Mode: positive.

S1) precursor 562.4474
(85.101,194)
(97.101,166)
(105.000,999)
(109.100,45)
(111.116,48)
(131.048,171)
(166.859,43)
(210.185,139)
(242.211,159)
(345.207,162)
Likely formula C31H60O5S ([M+NH4]+, ion C31H64NO5S+). Class: Carboxylic acids and derivatives. Confidence 0.80. RT 675 s.
Fragment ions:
- 85.101 C6H13+
- 97.101 C7H13+
- 105.000 C3H5O2S+
- 109.100 C8H13+
- 111.116 C8H15+
- 131.048 C9H7O+
- 210.185 C13H24NO+
- 242.211 C14H28NO2+

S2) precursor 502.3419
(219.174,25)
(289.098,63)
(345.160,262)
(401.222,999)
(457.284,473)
Neutral losses: C2H7N to 457.284. Tentative formulas, best first: C30H49NO3P+, score 0.19. RT 688 s.

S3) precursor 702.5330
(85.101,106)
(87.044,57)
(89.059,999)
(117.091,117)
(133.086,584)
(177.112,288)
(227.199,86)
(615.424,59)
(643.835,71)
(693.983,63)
Likely formula C35H72O12 ([M+NH4]+, ion C35H76NO12+). Confidence 0.77. RT 662 s.
Candidates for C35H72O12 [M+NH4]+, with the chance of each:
- CCCCCCCCCCCCCOCCOCCOCCOCCOCCOCCOCCOCCOCCOCCOCCO (0.47)
- CC(C)CCCCCCCCCCOCCOCCOCCOCCOCCOCCOCCOCCOCCOCCOCCO (0.04)
- none of these (0.49)
Fragment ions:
- 85.101 C6H13+
- 87.044 C4H7O2+
- 89.059 C4H9O2+
- 117.091 C6H13O2+
- 133.086 C6H13O3+
- 177.112 C8H17O4+
- 227.199 C14H27O2+

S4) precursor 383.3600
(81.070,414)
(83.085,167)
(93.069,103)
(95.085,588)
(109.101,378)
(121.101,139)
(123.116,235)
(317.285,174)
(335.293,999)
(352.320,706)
Small ions: 123.116 C9H15+, 121.101 C9H13+, 109.101 C8H13+, 95.085 C7H11+, 93.069 C7H9+, 83.085 C6H11+, 81.070 C6H9+. RT 661 s.

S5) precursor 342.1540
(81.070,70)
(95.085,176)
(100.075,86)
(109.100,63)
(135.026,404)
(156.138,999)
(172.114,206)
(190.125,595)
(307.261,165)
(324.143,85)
Tentative composition C17H28NO2S2+. Confidence 0.58. RT 647 s.
Fragment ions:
- 81.070 C6H9+
- 95.085 C7H11+
- 100.075 C5H10NO+
- 109.100 C8H13+
- 135.026 C8H7S+
- 156.138 C9H18NO+
- 172.114 C9H18NS+
- 190.125 C9H20NOS+
- 324.143 C17H26NOS2+ (H2O lost)

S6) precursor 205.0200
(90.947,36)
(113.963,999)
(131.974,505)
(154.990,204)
Likely inorganic or metal-containing ion. Confidence 0.80. RT 787 s.

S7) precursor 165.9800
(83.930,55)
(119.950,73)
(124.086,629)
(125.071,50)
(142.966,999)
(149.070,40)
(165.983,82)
Likely iron adduct ion: FeC3H7N2ONa+. Confidence 0.96. RT 786 s.

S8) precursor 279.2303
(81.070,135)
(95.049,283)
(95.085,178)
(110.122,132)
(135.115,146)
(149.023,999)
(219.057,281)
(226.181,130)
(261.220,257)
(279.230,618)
Tentative composition C18H31O2+. RT 644 s.

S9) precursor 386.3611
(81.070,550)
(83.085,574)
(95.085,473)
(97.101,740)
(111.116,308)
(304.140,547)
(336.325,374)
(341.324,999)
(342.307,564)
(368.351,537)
Tentative composition C23H48NO3+. Confidence 0.84. RT 659 s.
Fragment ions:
- 81.070 C6H9+
- 83.085 C6H11+
- 95.085 C7H11+
- 97.101 C7H13+
- 111.116 C8H15+
- 336.325 C22H42NO+ (CH6O2 lost)
- 368.351 C23H46NO2+ (H2O lost)

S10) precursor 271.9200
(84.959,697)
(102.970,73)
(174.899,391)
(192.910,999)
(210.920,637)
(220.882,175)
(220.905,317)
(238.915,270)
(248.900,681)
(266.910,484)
Likely inorganic or metal-containing ion. Confidence 0.80. RT 795 s.

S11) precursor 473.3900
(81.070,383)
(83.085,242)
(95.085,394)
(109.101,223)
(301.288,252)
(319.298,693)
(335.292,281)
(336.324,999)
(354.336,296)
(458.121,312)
Small ions: 109.101 C8H13+, 95.085 C7H11+, 83.085 C6H11+, 81.070 C6H9+. RT 653 s.

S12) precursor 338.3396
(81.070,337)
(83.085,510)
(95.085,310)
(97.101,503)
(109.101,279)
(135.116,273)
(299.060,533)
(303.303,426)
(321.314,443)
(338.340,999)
Ion formula C22H44NO+; adduct and structure open. Confidence 1.00. RT 689 s.
Fragment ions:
- 81.070 C6H9+
- 83.085 C6H11+
- 95.085 C7H11+
- 97.101 C7H13+
- 109.101 C8H13+
- 135.116 C10H15+
- 303.303 C22H39+ (H2O + NH3 lost)
- 321.314 C22H41O+ (NH3 lost)
- 338.340 C22H44NO+ precursor

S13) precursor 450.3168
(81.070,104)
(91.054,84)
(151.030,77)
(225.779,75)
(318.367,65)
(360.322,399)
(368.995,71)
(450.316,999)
Tentative composition C24H45NNaO5+. Confidence 0.73. RT 654 s.
Fragment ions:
- 81.070 C6H9+
- 91.054 C7H7+
- 360.322 C22H43NNaO+ (C2H2O4 lost)
- 450.316 C24H45NNaO5+ precursor

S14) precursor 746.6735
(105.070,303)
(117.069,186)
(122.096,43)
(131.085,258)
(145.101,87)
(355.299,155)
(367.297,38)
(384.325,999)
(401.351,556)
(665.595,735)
Small ions: 145.101 C11H13+, 131.085 C10H11+, 117.069 C9H9+, 105.070 C8H9+. Tentative formulas, best first: C46H88N3O4+, score 0.38. RT 727 s.

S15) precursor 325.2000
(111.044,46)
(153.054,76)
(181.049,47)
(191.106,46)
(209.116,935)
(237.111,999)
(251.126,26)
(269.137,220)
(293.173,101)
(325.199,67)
Likely formula C18H28O5 ([M+H]+, ion C18H29O5+). Confidence 0.84. RT 787 s.
Fragment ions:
- 111.044 C6H7O2+
- 153.054 C8H9O3+
- 181.049 C9H9O4+
- 191.106 C12H15O2+
- 209.116 C12H17O3+
- 237.111 C13H17O4+ (C5H12O lost)
- 269.137 C14H21O5+ (C4H8 lost)
- 293.173 C17H25O4+ (CH4O lost)
- 325.199 C18H29O5+ precursor

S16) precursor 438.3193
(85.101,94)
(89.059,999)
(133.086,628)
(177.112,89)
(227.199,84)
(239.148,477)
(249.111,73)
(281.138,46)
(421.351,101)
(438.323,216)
Small ions: 133.086 C6H13O3+, 89.059 C4H9O2+, 85.101 C6H13+. Often a marker: 133.086 (polyethylene glycol unit), 89.059 (polyethylene glycol unit); isomers are possible. RT 663 s.

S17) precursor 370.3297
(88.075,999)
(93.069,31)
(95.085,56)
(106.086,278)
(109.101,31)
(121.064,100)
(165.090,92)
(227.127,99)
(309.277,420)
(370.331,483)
Tentatively the lipid FA 18:1 amide of diethanolamine (C22H43NO3, [M+H]+). Confidence 0.58. RT 647 s.
Fragment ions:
- 88.075 C4H10NO+
- 95.085 C7H11+
- 106.086 C4H12NO2+
- 121.064 C8H9O+
- 165.090 C10H13O2+
- 309.277 C20H37O2+ (C2H7NO lost)
- 370.331 C22H44NO3+ precursor

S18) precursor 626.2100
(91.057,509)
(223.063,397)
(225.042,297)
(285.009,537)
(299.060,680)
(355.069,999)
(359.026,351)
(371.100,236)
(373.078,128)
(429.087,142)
Likely siloxane background ion. Confidence 0.95. RT 665 s.

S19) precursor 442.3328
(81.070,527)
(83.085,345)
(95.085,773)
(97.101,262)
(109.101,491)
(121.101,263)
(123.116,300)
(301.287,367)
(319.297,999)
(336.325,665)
Tentative composition C25H48NO3S+. A better scan would help confirm this. Confidence 0.73. RT 685 s.
Fragment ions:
- 81.070 C6H9+
- 83.085 C6H11+
- 95.085 C7H11+
- 97.101 C7H13+
- 109.101 C8H13+
- 121.101 C9H13+
- 123.116 C9H15+
- 301.287 C22H37+
- 319.297 C22H39O+
- 336.325 C22H42NO+

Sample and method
Source given for the study: environmental samples
MS platform: Q Exactive
Study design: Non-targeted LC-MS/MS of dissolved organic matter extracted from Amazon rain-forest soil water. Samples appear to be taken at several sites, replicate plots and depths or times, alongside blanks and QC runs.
Setting: Amazon rain-forest soil
Extract: solid phase extraction (PPL), methanol
Material: soil dissolved organic matter
Method: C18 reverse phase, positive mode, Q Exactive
Study: Soil DOM
